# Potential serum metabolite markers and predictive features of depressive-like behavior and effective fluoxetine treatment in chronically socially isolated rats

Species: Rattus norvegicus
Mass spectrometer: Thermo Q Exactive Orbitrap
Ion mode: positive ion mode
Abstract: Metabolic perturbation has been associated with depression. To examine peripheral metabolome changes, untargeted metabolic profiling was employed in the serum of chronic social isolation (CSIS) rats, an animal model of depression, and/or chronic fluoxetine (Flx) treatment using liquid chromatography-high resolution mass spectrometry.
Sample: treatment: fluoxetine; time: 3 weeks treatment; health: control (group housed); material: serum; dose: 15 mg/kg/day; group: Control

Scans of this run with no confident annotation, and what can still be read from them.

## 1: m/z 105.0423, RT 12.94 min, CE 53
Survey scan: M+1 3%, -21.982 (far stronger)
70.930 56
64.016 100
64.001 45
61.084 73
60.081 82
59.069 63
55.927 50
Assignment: Ion formula probably C4H6N2Na+. Another ion of the same compound would help confirm this.

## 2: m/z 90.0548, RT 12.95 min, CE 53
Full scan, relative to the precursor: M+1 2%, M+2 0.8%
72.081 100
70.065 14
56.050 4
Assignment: Ion formula probably C3H8NO2+. Some main peaks are unassigned, so the spectrum may be mixed.

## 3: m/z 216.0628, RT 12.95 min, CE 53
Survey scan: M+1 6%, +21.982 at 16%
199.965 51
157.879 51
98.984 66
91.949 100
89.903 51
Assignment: The ion is C5H15NO6P+. This scan alone may not settle the call. Some main peaks are unassigned, so the spectrum may be mixed.

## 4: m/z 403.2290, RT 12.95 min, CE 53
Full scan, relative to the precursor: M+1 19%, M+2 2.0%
403.231 54 C16H31N6O6+ precursor
175.120 8 C6H15N4O2+
91.949 10
88.040 13 C3H6NO2+
86.097 64 C5H12N+
70.065 100 C4H8N+
69.070 33 C5H9+
60.056 16
Assignment: [M+H]+ of C16H30N6O6; a weak lead is Asp-Ile-Arg, CCC(C)C(NC(=O)C(N)CC(=O)O)C(=O)NC(CCCN=C(N)N)C(=O)O or something close to it. Likely class: Polypeptides. Confidence 0.54.
Structure candidates for C16H30N6O6 [M+H]+, most likely first: Asp-Ile-Arg, CCC(C)C(NC(=O)C(N)CC(=O)O)C(=O)NC(CCCN=C(N)N)C(=O)O 0.54 | not listed 0.46

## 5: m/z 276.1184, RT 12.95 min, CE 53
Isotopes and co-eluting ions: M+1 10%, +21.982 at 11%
147.077 9 C5H11N2O3+
130.050 26 C5H8NO3+
84.045 100 C4H6NO+
56.050 19 C3H6N+
Assignment: Tentatively gamma-Glutamylglutamine, NC(=O)CCC(NC(=O)CCC(N)C(=O)O)C(=O)O (C10H17N3O6, [M+H]+). Likely class: Carboxylic acids and derivatives. Confidence 0.69.
Structure candidates for C10H17N3O6 [M+H]+, most likely first: gamma-Glutamylglutamine, NC(=O)CCC(NC(=O)CCC(N)C(=O)O)C(=O)O 0.69 | Gln-Glu, NC(=O)CCC(N)C(=O)NC(CCC(=O)O)C(=O)O 0.04 | not listed 0.27

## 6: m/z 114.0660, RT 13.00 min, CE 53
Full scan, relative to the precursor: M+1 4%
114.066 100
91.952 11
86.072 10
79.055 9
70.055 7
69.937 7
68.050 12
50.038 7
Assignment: Ion C4H8N3O+, likely [M+H]+ of C4H7N3O; structure open.

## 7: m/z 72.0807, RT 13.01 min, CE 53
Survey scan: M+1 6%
72.081 100 C4H10N+ precursor
65.187 3
63.292 3
57.058 32
56.050 7 C3H6N+ (loss of CH4)
55.055 48 C4H7+ (loss of NH3)
51.093 3
Assignment: Ion C4H10N+, likely [M+H]+ of C4H9N; structure open. Confidence 0.85.

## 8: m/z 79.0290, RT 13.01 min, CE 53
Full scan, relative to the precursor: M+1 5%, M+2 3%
67.029 13
61.849 10
52.019 100 C3H2N+ (loss of HCN)
Assignment: The ion is C4H3N2+. This scan alone may not settle the call. Confidence 0.94.

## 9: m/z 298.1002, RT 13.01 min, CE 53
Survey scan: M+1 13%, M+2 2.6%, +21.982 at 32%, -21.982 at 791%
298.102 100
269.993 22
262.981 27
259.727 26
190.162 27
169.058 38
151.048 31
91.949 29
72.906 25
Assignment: The ion is C10H17N3NaO6+. Another ion of the same compound would help confirm this.

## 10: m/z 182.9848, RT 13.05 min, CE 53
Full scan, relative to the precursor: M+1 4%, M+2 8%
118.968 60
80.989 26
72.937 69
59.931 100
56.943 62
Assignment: Reads as inorganic or metal-containing ion. Confidence 0.80.

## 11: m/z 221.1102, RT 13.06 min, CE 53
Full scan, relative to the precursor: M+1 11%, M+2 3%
221.111 100 C12H17N2S+ precursor
164.053 12 C9H10NS+ (loss of C3H7N)
120.081 10 C8H10N+
106.065 10 C7H8N+
105.070 13 C8H9+
103.055 8 C8H7+
90.038 32 C3H8NS+
73.011 10 C3H5S+
71.991 19 C2H2NS+
62.006 7 CH4NS+
Assignment: Tentatively Xylazine, Cc1cccc(C)c1NC1=NCCCS1 (C12H16N2S, [M+H]+). Likely class: Benzene and substituted derivatives. Confidence 0.52.
Structure candidates for C12H16N2S [M+H]+, most likely first: Xylazine, Cc1cccc(C)c1NC1=NCCCS1 0.52 | not listed 0.48

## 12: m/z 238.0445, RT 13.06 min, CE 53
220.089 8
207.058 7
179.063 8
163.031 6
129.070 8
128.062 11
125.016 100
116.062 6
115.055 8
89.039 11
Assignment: Ion formula probably C5H14NNaO6P+. Another ion of the same compound would help confirm this. Some main peaks are unassigned, so the spectrum may be mixed. The spectrum may be mixed.

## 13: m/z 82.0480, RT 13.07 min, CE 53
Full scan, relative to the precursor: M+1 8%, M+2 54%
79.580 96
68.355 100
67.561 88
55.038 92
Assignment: The ion is C4H5N2+. The selected precursor is its M+1 isotope peak.

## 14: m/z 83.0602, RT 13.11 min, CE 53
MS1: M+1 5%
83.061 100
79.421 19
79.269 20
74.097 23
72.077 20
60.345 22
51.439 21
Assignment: Ion formula probably C4H7N2+. Some main peaks are unassigned, so the spectrum may be mixed.

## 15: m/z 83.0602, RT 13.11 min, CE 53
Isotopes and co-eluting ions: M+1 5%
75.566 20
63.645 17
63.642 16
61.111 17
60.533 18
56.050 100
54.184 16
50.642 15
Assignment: The ion is C4H7N2+. This scan alone may not settle the call. Some main peaks are unassigned, so the spectrum may be mixed.
